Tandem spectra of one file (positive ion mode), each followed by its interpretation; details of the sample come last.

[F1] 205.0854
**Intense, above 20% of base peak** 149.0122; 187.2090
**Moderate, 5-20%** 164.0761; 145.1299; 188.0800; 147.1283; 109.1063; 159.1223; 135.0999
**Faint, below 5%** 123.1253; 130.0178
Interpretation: Tentative composition C12H13O3+. This scan alone may not settle the call. Much of the strong signal is not assigned to this ion. It comes off at 3.4 min.

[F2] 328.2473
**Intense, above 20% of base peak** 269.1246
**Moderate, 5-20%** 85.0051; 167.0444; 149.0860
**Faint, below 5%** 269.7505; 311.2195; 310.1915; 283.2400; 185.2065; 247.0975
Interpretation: The ion is C18H34NO4+. This scan alone may not settle the call. Much of the strong signal is not assigned to this ion. It comes off at 3.4 min.

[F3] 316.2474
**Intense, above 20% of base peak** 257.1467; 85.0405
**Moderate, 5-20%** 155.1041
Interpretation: Tentative composition C17H34NO4+. Much of the strong signal is not assigned to this ion. It comes off at 3.5 min.

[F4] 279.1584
**Intense, above 20% of base peak** 149.0230 [C8H5O3+]
**Moderate, 5-20%** 201.0462
Interpretation: Likely formula C16H22O4 ([M+H]+, ion C16H23O4+). This scan alone may not settle the call. Confidence 0.87. It comes off at 3.5 min.
Possible structures for C16H22O4 [M+H]+ (probability): 27% Diisobutyl phthalate, CC(C)COC(=O)c1ccccc1C(=O)OCC(C)C | 8% Dibutyl phthalate, CCCCOC(=O)c1ccccc1C(=O)OCCCC | 6% Octyl hydrogen phthalate, CCCCCCCCOC(=O)c1ccccc1C(=O)O | 59% none of these

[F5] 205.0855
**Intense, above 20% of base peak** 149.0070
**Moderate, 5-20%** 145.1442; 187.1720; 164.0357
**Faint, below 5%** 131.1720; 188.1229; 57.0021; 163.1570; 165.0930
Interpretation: Tentative composition C12H13O3+. This scan alone may not settle the call. Much of the strong signal is not assigned to this ion. It comes off at 3.5 min.

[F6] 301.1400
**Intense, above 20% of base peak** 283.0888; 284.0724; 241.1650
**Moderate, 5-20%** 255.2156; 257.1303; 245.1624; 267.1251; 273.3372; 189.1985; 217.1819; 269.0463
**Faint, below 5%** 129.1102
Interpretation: Tentative composition C16H22NaO4+. This scan alone may not settle the call. It comes off at 3.6 min.

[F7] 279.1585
**Intense, above 20% of base peak** 149.0231 [C8H5O3+]
**Moderate, 5-20%** 201.0465
**Faint, below 5%** 95.0853 [C7H11+]; 261.2186; 109.1005; 232.8784; 118.1600; 104.0973
Interpretation: Tentatively Dibutyl phthalate, CCCCOC(=O)c1ccccc1C(=O)OCCCC or a related isomer (C16H22O4, [M+H]+). Likely class: Benzene and substituted derivatives. Confidence 0.51. It comes off at 3.6 min.
Possible structures for C16H22O4 [M+H]+ (probability): 51% Dibutyl phthalate, CCCCOC(=O)c1ccccc1C(=O)OCCCC | 7% Diisobutyl phthalate, CC(C)COC(=O)c1ccccc1C(=O)OCC(C)C | 5% MEHP, CCCCC(CC)COC(=O)c1ccccc1C(=O)O | 37% none of these

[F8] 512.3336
**Intense, above 20% of base peak** 184.0730 [C5H15NO4P+]; 104.1066 [C5H14NO+]; 512.3339 [precursor]
**Moderate, 5-20%** 494.3237 [C24H49NO7P+ loss of H2O]
**Faint, below 5%** 258.1100; 311.2578
Interpretation: Tentatively the lipid LPC 16:0;O (C24H50NO8P, [M+H]+). Confidence 0.99. It comes off at 3.6 min.

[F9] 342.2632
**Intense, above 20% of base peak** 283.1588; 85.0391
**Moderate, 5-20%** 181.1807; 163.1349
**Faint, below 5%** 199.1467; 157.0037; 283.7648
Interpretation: Tentative composition C19H36NO4+. This scan alone may not settle the call. Much of the strong signal is not assigned to this ion. It comes off at 3.7 min.

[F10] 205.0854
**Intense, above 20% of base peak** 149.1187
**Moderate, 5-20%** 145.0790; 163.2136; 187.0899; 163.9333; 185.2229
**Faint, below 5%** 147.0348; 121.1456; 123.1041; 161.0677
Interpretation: Tentative composition C12H13O3+. This scan alone may not settle the call. Much of the strong signal is not assigned to this ion. It comes off at 3.7 min.

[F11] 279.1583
**Intense, above 20% of base peak** 149.0230 [C8H5O3+]
**Faint, below 5%** 95.0850; 261.2188; 135.1173; 121.1007; 109.1006; 173.1329
Interpretation: Tentatively Dibutyl phthalate, CCCCOC(=O)c1ccccc1C(=O)OCCCC or a related isomer (C16H22O4, [M+H]+). Likely class: Benzene and substituted derivatives. Confidence 0.52. It comes off at 3.8 min.
Possible structures for C16H22O4 [M+H]+ (probability): 52% Dibutyl phthalate, CCCCOC(=O)c1ccccc1C(=O)OCCCC | 7% Diisobutyl phthalate, CC(C)COC(=O)c1ccccc1C(=O)OCC(C)C | 5% MEHP, CCCCC(CC)COC(=O)c1ccccc1C(=O)O | 36% none of these

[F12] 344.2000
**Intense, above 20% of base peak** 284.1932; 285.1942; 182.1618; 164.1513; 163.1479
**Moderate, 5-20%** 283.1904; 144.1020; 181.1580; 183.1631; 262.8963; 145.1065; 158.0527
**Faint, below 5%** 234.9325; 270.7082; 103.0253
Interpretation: Fragments with one fitting formula: 163.1479 C12H19+, 144.1020 C7H14NO2+. No formula scored well. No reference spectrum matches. It comes off at 3.8 min.

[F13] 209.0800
**Intense, above 20% of base peak** 149.0230 [C8H5O3+ loss of C3H8O]; 182.1905
**Moderate, 5-20%** 139.1231; 100.1118; 149.0590 [C9H9O2+ loss of C2H4O2]; 138.9922; 120.9819; 181.9231; 191.1061; 148.9886
**Faint, below 5%** 163.1102
Interpretation: Tentative composition C11H13O4+. Confidence 0.53. It comes off at 3.8 min.

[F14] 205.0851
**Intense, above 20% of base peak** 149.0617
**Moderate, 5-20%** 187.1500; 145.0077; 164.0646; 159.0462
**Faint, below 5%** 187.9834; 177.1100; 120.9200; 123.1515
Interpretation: Tentative composition C12H13O3+. This scan alone may not settle the call. Much of the strong signal is not assigned to this ion. It comes off at 4.0 min.

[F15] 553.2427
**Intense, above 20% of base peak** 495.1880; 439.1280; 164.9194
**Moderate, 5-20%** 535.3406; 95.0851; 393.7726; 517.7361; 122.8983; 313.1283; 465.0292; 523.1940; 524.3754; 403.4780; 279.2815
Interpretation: Tentative composition C32H33N4O5+. This ion alone may not settle the call. It comes off at 4.1 min.

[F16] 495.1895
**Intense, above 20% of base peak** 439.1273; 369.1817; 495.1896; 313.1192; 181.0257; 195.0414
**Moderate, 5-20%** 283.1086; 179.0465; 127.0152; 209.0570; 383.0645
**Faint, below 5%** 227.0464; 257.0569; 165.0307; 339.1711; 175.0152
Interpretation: Neutral losses: C4H8 to 439.1273. Formula candidates: C21H37O9P2+ 0.80. Top candidate: [M+H]+ of C21H36O9P2. Under C21H37O9P2+: assigned ions: 439.1273 C17H29O9P2+, 383.0645 C13H21O9P2+, 369.1817 C19H30O5P+, 313.1192 C15H22O5P+, 283.1086 C14H20O4P+, 227.0464 C10H12O4P+, 209.0570 C7H14O5P+, 195.0414 C6H12O5P+, 181.0257 C5H10O5P+, 179.0465 C6H12O4P+, 127.0152 C2H8O4P+. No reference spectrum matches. It comes off at 4.2 min.

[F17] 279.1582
**Intense, above 20% of base peak** 149.0230 [C8H5O3+]
**Faint, below 5%** 95.0853; 261.2218; 191.1447
Interpretation: Tentatively Dibutyl phthalate, CCCCOC(=O)c1ccccc1C(=O)OCCCC or a related isomer (C16H22O4, [M+H]+). Confidence 0.51. It comes off at 4.2 min.
Possible structures for C16H22O4 [M+H]+ (probability): 51% Dibutyl phthalate, CCCCOC(=O)c1ccccc1C(=O)OCCCC | 7% Diisobutyl phthalate, CC(C)COC(=O)c1ccccc1C(=O)OCC(C)C | 5% MEHP, CCCCC(CC)COC(=O)c1ccccc1C(=O)O | 37% none of these

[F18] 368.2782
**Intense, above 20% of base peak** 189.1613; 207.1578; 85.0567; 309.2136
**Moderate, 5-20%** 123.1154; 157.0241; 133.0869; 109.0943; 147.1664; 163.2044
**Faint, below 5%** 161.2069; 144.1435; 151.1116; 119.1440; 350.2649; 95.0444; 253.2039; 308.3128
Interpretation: Tentative composition C21H38NO4+. It comes off at 4.2 min.

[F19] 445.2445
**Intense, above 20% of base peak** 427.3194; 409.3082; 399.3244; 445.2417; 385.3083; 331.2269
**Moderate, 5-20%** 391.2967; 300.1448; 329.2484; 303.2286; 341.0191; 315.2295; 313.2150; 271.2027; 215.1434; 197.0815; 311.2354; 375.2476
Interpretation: No formula scored well. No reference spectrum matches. It comes off at 4.3 min.

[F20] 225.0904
**Intense, above 20% of base peak** 197.0960 [C14H13O+ loss of CO]; 225.0909 [precursor]; 165.0697 [C13H9+ loss of C2H4O2]
**Moderate, 5-20%** 105.0332 [C7H5O+]
Interpretation: Tentatively methyl 2-hydroxy-2,2-diphenylacetate, COC(=O)C(O)(c1ccccc1)c1ccccc1 (C15H14O3, [M+H-H2O]+). Confidence 0.69. It comes off at 4.4 min.
Possible structures for C15H14O3 [M+H-H2O]+ (probability): 69% methyl 2-hydroxy-2,2-diphenylacetate, COC(=O)C(O)(c1ccccc1)c1ccccc1 | 31% none of these

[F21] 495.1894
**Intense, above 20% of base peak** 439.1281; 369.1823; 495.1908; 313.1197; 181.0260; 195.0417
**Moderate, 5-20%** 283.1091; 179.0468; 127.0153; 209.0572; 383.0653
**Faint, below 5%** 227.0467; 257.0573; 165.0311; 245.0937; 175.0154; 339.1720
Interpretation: Neutral losses: C4H8 to 439.1281. Formula candidates: C21H37O9P2+ 0.68. Top candidate: [M+H]+ of C21H36O9P2. Under C21H37O9P2+: fragment formulas: 439.1281 C17H29O9P2+, 383.0653 C13H21O9P2+, 369.1823 C19H30O5P+, 313.1197 C15H22O5P+, 283.1091 C14H20O4P+, 227.0467 C10H12O4P+, 209.0572 C7H14O5P+, 195.0417 C6H12O5P+, 181.0260 C5H10O5P+, 179.0468 C6H12O4P+, 127.0153 C2H8O4P+. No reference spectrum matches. It comes off at 4.4 min.

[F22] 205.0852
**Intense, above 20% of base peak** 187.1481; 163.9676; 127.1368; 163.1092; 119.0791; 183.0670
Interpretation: Tentative composition C12H13O3+. This scan alone may not settle the call. It comes off at 4.5 min.

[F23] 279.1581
**Intense, above 20% of base peak** 149.0229 [C8H5O3+]
**Faint, below 5%** 261.2200; 95.0849; 123.1162; 147.1168; 109.1015
Interpretation: Tentatively Dibutyl phthalate, CCCCOC(=O)c1ccccc1C(=O)OCCCC or a related isomer (C16H22O4, [M+H]+). Confidence 0.52. It comes off at 4.5 min.
Possible structures for C16H22O4 [M+H]+ (probability): 52% Dibutyl phthalate, CCCCOC(=O)c1ccccc1C(=O)OCCCC | 7% Diisobutyl phthalate, CC(C)COC(=O)c1ccccc1C(=O)OCC(C)C | 5% MEHP, CCCCC(CC)COC(=O)c1ccccc1C(=O)O | 36% none of these

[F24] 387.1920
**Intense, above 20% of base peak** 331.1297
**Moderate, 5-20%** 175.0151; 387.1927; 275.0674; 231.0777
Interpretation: Neutral losses: C4H8 to 331.1297. Formula candidates: C19H32O6P+ 0.52. Under C19H32O6P+: fragment formulas: 331.1297 C15H24O6P+, 275.0674 C11H16O6P+, 231.0777 C10H16O4P+, 175.0151 C6H8O4P+. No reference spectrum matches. It comes off at 4.6 min.

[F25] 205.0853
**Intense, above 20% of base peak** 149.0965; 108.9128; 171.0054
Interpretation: Tentative composition C12H13O3+. It comes off at 4.6 min.

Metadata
Source: Homo sapiens
Instrument: LTQ Velos ETD
Method: LC-MS/MS lipidomics, positive mode
Material: blood plasma
Clinical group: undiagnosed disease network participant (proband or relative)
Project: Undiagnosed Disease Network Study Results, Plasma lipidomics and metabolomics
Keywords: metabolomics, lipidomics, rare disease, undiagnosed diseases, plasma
